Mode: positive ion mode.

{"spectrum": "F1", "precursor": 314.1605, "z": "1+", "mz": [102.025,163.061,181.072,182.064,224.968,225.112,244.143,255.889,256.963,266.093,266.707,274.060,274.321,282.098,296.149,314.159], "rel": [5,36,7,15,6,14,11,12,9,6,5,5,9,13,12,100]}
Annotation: Best ion formula, uncertain: C15H24NO6+. A better scan would help confirm this. Observed at 3.8 min.

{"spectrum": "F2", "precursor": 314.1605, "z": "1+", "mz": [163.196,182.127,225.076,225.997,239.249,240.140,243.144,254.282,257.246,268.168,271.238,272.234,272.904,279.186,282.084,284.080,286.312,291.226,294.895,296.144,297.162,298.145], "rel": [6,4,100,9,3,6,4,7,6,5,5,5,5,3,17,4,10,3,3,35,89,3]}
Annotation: Best ion formula, uncertain: C15H24NO6+. Observed at 3.8 min.

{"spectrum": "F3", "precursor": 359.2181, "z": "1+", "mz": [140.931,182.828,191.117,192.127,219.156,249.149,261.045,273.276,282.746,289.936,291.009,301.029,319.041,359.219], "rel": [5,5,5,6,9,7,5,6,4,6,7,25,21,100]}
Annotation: Best ion formula, uncertain: C17H31N2O6+. Another ion of the same compound would help confirm this. Observed at 3.8 min.

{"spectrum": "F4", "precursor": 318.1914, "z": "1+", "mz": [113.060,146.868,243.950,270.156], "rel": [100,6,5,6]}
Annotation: Best ion formula, uncertain: C15H28NO6+. (p = 0.75). Observed at 3.9 min.
Peak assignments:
  113.060 = C6H9O2+

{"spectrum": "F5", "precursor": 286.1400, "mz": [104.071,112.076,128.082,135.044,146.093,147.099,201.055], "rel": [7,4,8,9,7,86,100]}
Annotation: By mass alone: 128.082 C5H10N3O+, 104.071 C4H10NO2+. Observed at 3.9 min.

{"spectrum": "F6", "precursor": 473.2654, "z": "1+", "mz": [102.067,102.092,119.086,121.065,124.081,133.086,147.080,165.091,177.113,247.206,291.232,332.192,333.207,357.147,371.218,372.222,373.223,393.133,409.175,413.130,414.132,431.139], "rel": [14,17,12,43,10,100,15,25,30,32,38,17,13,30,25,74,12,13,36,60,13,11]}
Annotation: By mass alone: 133.086 C6H13O3+, 121.065 C8H9O+, 119.086 C9H11+, 102.092 C5H12NO+. Often a marker: 133.086 (polyethylene glycol unit); isomers are possible. Observed at 4.0 min.

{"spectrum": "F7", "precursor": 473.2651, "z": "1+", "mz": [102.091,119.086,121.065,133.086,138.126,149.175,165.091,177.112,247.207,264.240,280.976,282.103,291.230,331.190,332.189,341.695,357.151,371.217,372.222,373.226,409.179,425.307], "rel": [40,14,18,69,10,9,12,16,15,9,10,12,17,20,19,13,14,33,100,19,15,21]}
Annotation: By mass alone: 133.086 C6H13O3+, 121.065 C8H9O+, 119.086 C9H11+, 102.091 C5H12NO+. Often a marker: 133.086 (polyethylene glycol unit); isomers are possible. Observed at 4.1 min.

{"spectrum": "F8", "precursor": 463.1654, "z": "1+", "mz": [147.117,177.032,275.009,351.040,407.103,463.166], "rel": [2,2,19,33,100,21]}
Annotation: Mass differences fit C4H8 to 407.103. Ranked ion formulas (unconfirmed): C21H27N4O6S+ (100% of fragment height). Observed at 4.2 min.

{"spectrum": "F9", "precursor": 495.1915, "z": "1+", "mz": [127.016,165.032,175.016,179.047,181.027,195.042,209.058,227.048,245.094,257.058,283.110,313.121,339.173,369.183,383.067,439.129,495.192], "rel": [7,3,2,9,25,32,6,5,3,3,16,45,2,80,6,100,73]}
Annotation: Mass differences fit C4H8 to 439.129. Ranked ion formulas (unconfirmed): C21H37O9P2+ (100% of fragment height). Top candidate: [M+H]+ of C21H36O9P2. If C21H37O9P2+: assigned ions: 439.129 C17H29O9P2+, 383.067 C13H21O9P2+, 369.183 C19H30O5P+, 313.121 C15H22O5P+, 283.110 C14H20O4P+, 227.048 C10H12O4P+, 209.058 C7H14O5P+, 195.042 C6H12O5P+, 181.027 C5H10O5P+, 179.047 C6H12O4P+, 127.016 C2H8O4P+. Observed at 4.2 min.

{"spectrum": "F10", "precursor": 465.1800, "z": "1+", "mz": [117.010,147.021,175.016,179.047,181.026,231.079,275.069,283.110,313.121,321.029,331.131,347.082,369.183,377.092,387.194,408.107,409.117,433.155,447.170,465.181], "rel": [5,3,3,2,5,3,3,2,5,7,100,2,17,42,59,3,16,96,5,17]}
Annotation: Mass differences fit CH4O to 433.155, C4H8 to 409.117. Ranked ion formulas (unconfirmed): C20H35O8P2+ (96% of fragment height). Top candidate: [M+H]+ of C20H34O8P2. If C20H35O8P2+: peaks explained: 447.170 C20H33O7P2+, 433.155 C19H31O7P2+, 409.117 C16H27O8P2+, 377.092 C15H23O7P2+, 369.183 C19H30O5P+, 321.029 C11H15O7P2+, 313.121 C15H22O5P+, 181.026 C5H10O5P+. Observed at 4.3 min.

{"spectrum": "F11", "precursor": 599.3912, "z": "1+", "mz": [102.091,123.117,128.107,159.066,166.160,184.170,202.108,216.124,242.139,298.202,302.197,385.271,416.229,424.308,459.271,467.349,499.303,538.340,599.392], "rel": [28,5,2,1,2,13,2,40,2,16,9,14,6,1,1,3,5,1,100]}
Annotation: By mass alone: 123.117 C9H15+, 102.091 C5H12NO+. Ranked ion formulas (unconfirmed): C31H55N2O9+ (100% of fragment height). Observed at 4.3 min.

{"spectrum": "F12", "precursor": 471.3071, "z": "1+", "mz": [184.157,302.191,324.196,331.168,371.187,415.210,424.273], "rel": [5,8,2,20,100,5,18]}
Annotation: Best ion formula, uncertain: C24H43N2O7+. A better scan would help confirm this. Much of the strong signal is not assigned to this ion. Observed at 4.4 min.

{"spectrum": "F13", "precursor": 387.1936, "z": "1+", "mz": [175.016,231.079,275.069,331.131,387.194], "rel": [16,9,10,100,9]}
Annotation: Mass differences fit C4H8 to 331.131. Ranked ion formulas (unconfirmed): C19H32O6P+ (100% of fragment height). Top candidate: [M+H]+ of C19H31O6P. If C19H32O6P+: fragment formulas: 331.131 C15H24O6P+, 275.069 C11H16O6P+, 231.079 C10H16O4P+, 175.016 C6H8O4P+. Observed at 4.4 min.

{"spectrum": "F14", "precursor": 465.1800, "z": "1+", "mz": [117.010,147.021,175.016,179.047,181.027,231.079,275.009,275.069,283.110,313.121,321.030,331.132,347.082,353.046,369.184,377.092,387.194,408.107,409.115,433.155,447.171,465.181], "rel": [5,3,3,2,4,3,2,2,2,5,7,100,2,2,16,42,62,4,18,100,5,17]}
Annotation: Mass differences fit CH4O to 433.155. Ranked ion formulas (unconfirmed): C20H35O8P2+ (89% of fragment height). Top candidate: [M+H]+ of C20H34O8P2. If C20H35O8P2+: peaks explained: 447.171 C20H33O7P2+, 433.155 C19H31O7P2+, 377.092 C15H23O7P2+, 369.184 C19H30O5P+, 321.030 C11H15O7P2+, 313.121 C15H22O5P+, 181.027 C5H10O5P+. Observed at 4.4 min.

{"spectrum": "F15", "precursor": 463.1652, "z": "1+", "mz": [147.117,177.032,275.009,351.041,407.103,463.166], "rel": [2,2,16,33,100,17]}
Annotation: Mass differences fit C4H8 to 407.103. Ranked ion formulas (unconfirmed): C21H27N4O6S+ (100% of fragment height). Observed at 4.5 min.

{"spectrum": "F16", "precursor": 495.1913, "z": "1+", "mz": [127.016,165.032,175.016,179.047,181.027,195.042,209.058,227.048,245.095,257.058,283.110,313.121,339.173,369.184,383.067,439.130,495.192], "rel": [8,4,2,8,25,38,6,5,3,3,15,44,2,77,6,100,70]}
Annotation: Mass differences fit C4H8 to 439.130. Ranked ion formulas (unconfirmed): C21H37O9P2+ (100% of fragment height). Top candidate: [M+H]+ of C21H36O9P2. If C21H37O9P2+: fragment formulas: 439.130 C17H29O9P2+, 383.067 C13H21O9P2+, 369.184 C19H30O5P+, 313.121 C15H22O5P+, 283.110 C14H20O4P+, 227.048 C10H12O4P+, 209.058 C7H14O5P+, 195.042 C6H12O5P+, 181.027 C5H10O5P+, 179.047 C6H12O4P+, 127.016 C2H8O4P+. Observed at 4.5 min.

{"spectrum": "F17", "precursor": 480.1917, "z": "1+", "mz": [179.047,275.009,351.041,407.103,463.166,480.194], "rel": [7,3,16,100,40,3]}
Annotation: Mass differences fit NH3 to 463.166. Observed at 4.5 min.

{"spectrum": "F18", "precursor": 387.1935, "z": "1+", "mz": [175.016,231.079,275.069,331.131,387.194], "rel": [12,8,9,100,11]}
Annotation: Best ion formula, uncertain: C22H23N6O+. Another ion of the same compound would help confirm this. (p = 0.61). Observed at 4.6 min.
Peak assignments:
  331.131 = C18H15N6O+ loss of C4H8
  387.194 = C22H23N6O+ (precursor)

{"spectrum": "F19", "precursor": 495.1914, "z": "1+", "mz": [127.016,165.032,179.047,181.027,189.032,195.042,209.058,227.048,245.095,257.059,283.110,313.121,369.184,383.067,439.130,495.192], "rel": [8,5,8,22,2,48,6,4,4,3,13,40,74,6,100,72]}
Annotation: Mass differences fit C4H8 to 439.130. Ranked ion formulas (unconfirmed): C21H37O9P2+ (100% of fragment height). Top candidate: [M+H]+ of C21H36O9P2. If C21H37O9P2+: main product ions: 439.130 C17H29O9P2+, 383.067 C13H21O9P2+, 369.184 C19H30O5P+, 313.121 C15H22O5P+, 283.110 C14H20O4P+, 245.095 C11H18O4P+, 227.048 C10H12O4P+, 209.058 C7H14O5P+, 195.042 C6H12O5P+, 181.027 C5H10O5P+, 179.047 C6H12O4P+, 165.032 C5H10O4P+, 127.016 C2H8O4P+. Observed at 4.6 min.

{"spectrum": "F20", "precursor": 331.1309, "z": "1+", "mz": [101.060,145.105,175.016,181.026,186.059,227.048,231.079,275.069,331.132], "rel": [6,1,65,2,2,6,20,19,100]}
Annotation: Best ion formula, uncertain: C15H24O6P+. (p = 0.50). Observed at 4.6 min.
Ranked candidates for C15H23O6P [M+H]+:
  CCCCOP(=O)(OCC1(CO)COC1)Oc1ccccc1 (in silico), p=0.15
  none of these, p=0.85
Peak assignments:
  101.060 = C5H9O2+
  175.016 = C6H8O4P+ loss of C9H16O2
  227.048 = C10H12O4P+ loss of C5H12O2
  231.079 = C10H16O4P+ loss of C5H8O2
  275.069 = C11H16O6P+ loss of C4H8
  331.132 = C15H24O6P+ (precursor)

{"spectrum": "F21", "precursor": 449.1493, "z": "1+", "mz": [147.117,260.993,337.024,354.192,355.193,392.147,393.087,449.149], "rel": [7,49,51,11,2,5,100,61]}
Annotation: Mass differences fit C4H8 to 393.087. By mass alone: 147.117 C11H15+. Observed at 4.7 min.

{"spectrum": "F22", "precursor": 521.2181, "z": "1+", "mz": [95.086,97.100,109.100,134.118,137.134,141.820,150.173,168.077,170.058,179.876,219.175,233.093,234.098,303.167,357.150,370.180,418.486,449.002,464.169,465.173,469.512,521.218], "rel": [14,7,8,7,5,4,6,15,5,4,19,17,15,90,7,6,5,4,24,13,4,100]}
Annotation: By mass alone: 168.077 C7H10N3O2+, 134.118 C6H16NO2+, 95.086 C7H11+. Observed at 4.8 min.

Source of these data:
Sample origin: Homo sapiens
MS platform: LTQ Velos ETD
Study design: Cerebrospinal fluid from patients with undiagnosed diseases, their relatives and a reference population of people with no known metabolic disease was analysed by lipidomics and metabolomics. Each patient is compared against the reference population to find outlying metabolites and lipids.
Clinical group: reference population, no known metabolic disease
Method: LC-MS/MS lipidomics, positive mode
Material: cerebrospinal fluid
Study: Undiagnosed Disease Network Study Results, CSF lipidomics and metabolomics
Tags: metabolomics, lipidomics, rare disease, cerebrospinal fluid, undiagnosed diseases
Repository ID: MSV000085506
